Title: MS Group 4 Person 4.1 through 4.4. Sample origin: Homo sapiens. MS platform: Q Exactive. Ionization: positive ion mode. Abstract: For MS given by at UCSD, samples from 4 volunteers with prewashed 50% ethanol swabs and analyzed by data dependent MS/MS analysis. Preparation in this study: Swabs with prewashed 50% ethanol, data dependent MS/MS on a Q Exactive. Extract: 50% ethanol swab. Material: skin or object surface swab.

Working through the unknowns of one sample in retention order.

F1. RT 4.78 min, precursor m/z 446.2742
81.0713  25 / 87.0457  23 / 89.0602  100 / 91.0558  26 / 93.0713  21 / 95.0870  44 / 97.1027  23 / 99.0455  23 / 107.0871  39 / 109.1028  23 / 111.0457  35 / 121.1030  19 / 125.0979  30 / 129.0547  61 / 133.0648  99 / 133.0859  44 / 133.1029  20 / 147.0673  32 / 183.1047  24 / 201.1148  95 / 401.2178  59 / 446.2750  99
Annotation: Tentative composition C22H40NO8+. This scan alone may not settle the call.
Peak assignments: 446.2750: C22H40NO8+ (precursor); 401.2178: C20H33O8+ (C2H7N lost); 201.1148: C13H15NO+•; 183.1047: C13H13N+•; 133.0648: C9H9O+; 129.0547: C6H9O3+; 89.0602: C4H9O2+

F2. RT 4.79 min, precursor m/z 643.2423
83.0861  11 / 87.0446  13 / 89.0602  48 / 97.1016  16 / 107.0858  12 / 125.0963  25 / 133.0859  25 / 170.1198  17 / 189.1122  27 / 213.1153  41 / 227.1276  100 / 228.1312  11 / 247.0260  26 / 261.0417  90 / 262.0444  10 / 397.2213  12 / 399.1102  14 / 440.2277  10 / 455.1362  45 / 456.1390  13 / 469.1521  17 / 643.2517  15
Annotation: Fragments with one fitting formula: 107.0858 C8H11+, 97.1016 C7H13+, 89.0602 C4H9O2+, 87.0446 C4H7O2+, 83.0861 C6H11+. Often a marker: 89.0602 (polyethylene glycol unit); isomers are possible. No confident formula. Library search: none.

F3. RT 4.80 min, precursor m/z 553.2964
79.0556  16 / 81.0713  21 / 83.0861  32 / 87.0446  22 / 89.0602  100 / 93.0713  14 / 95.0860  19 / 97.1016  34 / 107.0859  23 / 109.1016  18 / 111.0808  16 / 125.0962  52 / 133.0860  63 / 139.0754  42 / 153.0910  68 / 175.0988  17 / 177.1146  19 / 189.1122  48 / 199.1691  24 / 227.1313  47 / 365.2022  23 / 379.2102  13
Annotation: Fragments with one fitting formula: 109.1016 C8H13+, 107.0859 C8H11+, 97.1016 C7H13+, 95.0860 C7H11+, 89.0602 C4H9O2+, 87.0446 C4H7O2+, 83.0861 C6H11+. Often a marker: 89.0602 (polyethylene glycol unit); isomers are possible. No confident formula. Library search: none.

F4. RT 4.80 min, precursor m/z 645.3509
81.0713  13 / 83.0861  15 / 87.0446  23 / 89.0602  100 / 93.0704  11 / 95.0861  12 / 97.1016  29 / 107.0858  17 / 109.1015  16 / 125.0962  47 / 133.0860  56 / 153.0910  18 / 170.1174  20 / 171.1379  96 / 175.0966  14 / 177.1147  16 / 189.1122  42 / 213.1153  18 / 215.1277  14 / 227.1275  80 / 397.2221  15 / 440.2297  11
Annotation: Fragments with one fitting formula: 109.1015 C8H13+, 107.0858 C8H11+, 97.1016 C7H13+, 95.0861 C7H11+, 93.0704 C7H9+, 89.0602 C4H9O2+, 87.0446 C4H7O2+, 83.0861 C6H11+. Often a marker: 89.0602 (polyethylene glycol unit); isomers are possible. No confident formula. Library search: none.

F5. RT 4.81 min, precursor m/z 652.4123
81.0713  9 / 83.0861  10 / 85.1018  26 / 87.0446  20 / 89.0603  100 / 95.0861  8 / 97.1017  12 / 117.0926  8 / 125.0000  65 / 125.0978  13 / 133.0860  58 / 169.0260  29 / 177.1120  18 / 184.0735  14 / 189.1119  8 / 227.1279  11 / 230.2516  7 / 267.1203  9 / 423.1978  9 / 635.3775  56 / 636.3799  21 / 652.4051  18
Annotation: Tentative composition C28H62NO15+. Likely class: Organooxygen compounds.
Peak assignments: 652.4051: C28H62NO15+ (precursor); 227.1279: C12H19O4+; 189.1119: C9H17O4+; 184.0735: C9H12O4+•; 97.1017: C7H13+; 95.0861: C7H11+; 89.0603: C4H9O2+; 87.0446: C4H7O2+; 85.1018: C6H13+; 83.0861: C6H11+

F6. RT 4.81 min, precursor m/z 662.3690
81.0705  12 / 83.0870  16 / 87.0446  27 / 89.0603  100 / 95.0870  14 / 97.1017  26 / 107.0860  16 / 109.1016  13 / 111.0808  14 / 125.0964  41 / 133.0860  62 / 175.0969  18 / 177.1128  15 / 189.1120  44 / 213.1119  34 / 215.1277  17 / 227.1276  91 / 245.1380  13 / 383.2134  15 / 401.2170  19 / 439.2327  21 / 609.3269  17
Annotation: Fragments with one fitting formula: 109.1016 C8H13+, 107.0860 C8H11+, 97.1017 C7H13+, 89.0603 C4H9O2+, 87.0446 C4H7O2+, 81.0705 C6H9+. Often a marker: 89.0603 (polyethylene glycol unit); isomers are possible. Candidate ion formulas, none certain: C39H52NO8+ (89% of fragment height). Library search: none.

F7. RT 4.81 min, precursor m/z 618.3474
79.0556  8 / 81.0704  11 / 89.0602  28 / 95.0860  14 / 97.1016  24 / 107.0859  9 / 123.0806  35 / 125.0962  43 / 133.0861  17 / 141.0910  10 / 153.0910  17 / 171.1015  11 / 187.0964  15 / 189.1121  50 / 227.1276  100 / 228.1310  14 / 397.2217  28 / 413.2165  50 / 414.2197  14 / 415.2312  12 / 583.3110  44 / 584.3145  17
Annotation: Tentative composition C30H52NO12+. Another ion of the same compound would help confirm this.
Peak assignments: 583.3110: C30H47O11+ (H2O + NH3 lost); 415.2312: C21H35O8+; 413.2165: C21H33O8+; 397.2217: C21H33O7+; 227.1276: C12H19O4+; 189.1121: C9H17O4+; 187.0964: C9H15O4+; 171.1015: C9H15O3+; 153.0910: C9H13O2+; 141.0910: C8H13O2+; 125.0962: C8H13O+; 123.0806: C8H11O+; 107.0859: C8H11+; 97.1016: C7H13+; 95.0860: C7H11+; 89.0602: C4H9O2+; 81.0704: C6H9+

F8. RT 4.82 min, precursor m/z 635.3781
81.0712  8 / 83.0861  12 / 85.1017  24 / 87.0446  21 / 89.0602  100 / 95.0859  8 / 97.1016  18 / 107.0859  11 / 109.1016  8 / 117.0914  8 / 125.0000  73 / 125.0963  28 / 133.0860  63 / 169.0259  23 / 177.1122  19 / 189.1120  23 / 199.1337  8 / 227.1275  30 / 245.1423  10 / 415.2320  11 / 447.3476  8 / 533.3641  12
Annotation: Fragments with one fitting formula: 109.1016 C8H13+, 107.0859 C8H11+, 97.1016 C7H13+, 95.0859 C7H11+, 89.0602 C4H9O2+, 87.0446 C4H7O2+, 85.1017 C6H13+, 83.0861 C6H11+. Often a marker: 89.0602 (polyethylene glycol unit); isomers are possible. No confident formula. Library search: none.

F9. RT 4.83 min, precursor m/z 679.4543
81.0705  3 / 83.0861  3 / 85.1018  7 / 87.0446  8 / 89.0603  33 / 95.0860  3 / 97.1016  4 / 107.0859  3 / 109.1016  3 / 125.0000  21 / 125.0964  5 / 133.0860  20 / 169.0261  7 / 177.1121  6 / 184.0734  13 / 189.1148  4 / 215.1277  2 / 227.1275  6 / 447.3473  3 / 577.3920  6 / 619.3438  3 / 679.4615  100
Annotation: Fragments with one fitting formula: 109.1016 C8H13+, 107.0859 C8H11+, 97.1016 C7H13+, 95.0860 C7H11+, 89.0603 C4H9O2+, 87.0446 C4H7O2+, 85.1018 C6H13+, 83.0861 C6H11+, 81.0705 C6H9+. Often a marker: 89.0603 (polyethylene glycol unit); isomers are possible. No confident formula. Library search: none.

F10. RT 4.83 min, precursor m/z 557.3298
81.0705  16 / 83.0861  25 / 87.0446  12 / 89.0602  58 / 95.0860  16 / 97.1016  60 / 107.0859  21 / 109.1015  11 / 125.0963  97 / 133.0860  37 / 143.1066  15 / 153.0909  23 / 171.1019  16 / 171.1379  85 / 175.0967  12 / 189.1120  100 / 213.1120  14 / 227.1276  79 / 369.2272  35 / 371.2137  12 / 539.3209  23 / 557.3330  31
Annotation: Tentative composition C29H49O10+. Another ion of the same compound would help confirm this.
Peak assignments: 557.3330: C29H49O10+ (precursor); 539.3209: C29H47O9+ (H2O lost); 369.2272: C20H33O6+; 227.1276: C12H19O4+; 213.1120: C11H17O4+; 189.1120: C9H17O4+; 175.0967: C8H15O4+; 171.1379: C10H19O2+; 171.1019: C9H15O3+; 153.0909: C9H13O2+; 143.1066: C8H15O2+; 125.0963: C8H13O+; 109.1015: C8H13+; 107.0859: C8H11+; 97.1016: C7H13+; 95.0860: C7H11+; 89.0602: C4H9O2+; 87.0446: C4H7O2+; 83.0861: C6H11+; 81.0705: C6H9+

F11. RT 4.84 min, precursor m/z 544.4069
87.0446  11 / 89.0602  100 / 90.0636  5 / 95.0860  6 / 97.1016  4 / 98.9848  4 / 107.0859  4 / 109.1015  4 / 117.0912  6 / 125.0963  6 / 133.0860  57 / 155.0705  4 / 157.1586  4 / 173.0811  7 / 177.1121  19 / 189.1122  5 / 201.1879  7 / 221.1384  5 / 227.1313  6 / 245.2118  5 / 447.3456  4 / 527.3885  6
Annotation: [M+NH4]+ of C26H54O10; best candidate, uncertain: CCCCCCCCOCCOCCOCCOCCOCCOCCOCCOCCOCCO. Likely class: Organooxygen compounds. This scan alone may not settle the call.
Structure candidates for C26H54O10 [M+NH4]+, most likely first: CCCCCCCCOCCOCCOCCOCCOCCOCCOCCOCCOCCO: 0.58; CCCCC(CC)COCCOCCOCCOCCOCCOCCOCCOCCOCCO: 0.04; other: 0.38
Peak assignments: 245.2118: C14H29O3+; 221.1384: C10H21O5+; 189.1122: C9H17O4+; 173.0811: C8H13O4+; 157.1586: C10H21O+; 155.0705: C8H11O3+; 125.0963: C8H13O+; 117.0912: C6H13O2+; 109.1015: C8H13+; 107.0859: C8H11+; 95.0860: C7H11+; 89.0602: C4H9O2+; 87.0446: C4H7O2+

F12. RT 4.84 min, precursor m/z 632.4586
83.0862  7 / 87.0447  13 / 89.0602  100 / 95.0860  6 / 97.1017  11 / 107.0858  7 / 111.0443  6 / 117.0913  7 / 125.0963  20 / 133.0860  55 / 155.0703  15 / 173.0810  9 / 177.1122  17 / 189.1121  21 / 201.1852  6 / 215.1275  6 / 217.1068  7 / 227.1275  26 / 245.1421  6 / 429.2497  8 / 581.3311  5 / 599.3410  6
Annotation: [M+NH4]+ of C30H62O12; a weak lead is CCCCCCCCOCCOCCOCCOCCOCCOCCOCCOCCOCCOCCOCCO or something close to it. Likely class: Organooxygen compounds.
Structure candidates for C30H62O12 [M+NH4]+, most likely first: CCCCCCCCOCCOCCOCCOCCOCCOCCOCCOCCOCCOCCOCCO: 0.37; other: 0.63
Peak assignments: 227.1275: C12H19O4+; 217.1068: C10H17O5+; 215.1275: C11H19O4+; 201.1852: C12H25O2+; 189.1121: C9H17O4+; 173.0810: C8H13O4+; 155.0703: C8H11O3+; 125.0963: C8H13O+; 117.0913: C6H13O2+; 111.0443: C6H7O2+; 107.0858: C8H11+; 97.1017: C7H13+; 95.0860: C7H11+; 89.0602: C4H9O2+; 87.0447: C4H7O2+; 83.0862: C6H11+

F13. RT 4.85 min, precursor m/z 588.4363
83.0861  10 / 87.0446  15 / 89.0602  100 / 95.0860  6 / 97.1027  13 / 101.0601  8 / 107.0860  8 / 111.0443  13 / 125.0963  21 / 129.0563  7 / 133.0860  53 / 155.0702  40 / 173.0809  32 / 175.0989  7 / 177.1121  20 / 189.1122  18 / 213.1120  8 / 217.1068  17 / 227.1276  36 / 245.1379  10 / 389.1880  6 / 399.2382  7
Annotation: Fragments with one fitting formula: 107.0860 C8H11+, 95.0860 C7H11+, 89.0602 C4H9O2+, 87.0446 C4H7O2+, 83.0861 C6H11+. Often a marker: 89.0602 (polyethylene glycol unit); isomers are possible. No confident formula. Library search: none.

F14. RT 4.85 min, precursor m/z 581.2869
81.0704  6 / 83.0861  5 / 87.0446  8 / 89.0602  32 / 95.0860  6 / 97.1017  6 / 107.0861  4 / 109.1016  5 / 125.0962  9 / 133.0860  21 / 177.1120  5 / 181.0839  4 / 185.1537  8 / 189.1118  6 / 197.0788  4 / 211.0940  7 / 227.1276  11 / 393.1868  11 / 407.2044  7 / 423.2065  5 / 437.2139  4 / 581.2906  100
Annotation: Fragments with one fitting formula: 109.1016 C8H13+, 107.0861 C8H11+, 97.1017 C7H13+, 95.0860 C7H11+, 89.0602 C4H9O2+, 87.0446 C4H7O2+, 83.0861 C6H11+, 81.0704 C6H9+. Often a marker: 89.0602 (polyethylene glycol unit); isomers are possible. No confident formula. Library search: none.

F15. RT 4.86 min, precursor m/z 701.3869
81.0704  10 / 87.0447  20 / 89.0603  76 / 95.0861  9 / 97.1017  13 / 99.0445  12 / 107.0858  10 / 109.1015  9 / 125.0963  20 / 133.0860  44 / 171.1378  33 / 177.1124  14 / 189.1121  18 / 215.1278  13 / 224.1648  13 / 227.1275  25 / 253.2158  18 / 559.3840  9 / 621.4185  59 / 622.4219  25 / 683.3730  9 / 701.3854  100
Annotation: Candidate ion formulas, none certain: C39H57O11+ (90% of fragment height). If right, neutral C39H56O11, [M+H]+. If C39H57O11+: peaks explained: 253.2158 C16H29O2+, 227.1275 C12H19O4+, 215.1278 C11H19O4+, 189.1121 C9H17O4+, 171.1378 C10H19O2+, 125.0963 C8H13O+, 109.1015 C8H13+, 107.0858 C8H11+, 99.0445 C5H7O2+, 97.1017 C7H13+, 95.0861 C7H11+, 87.0447 C4H7O2+, 81.0704 C6H9+. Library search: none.
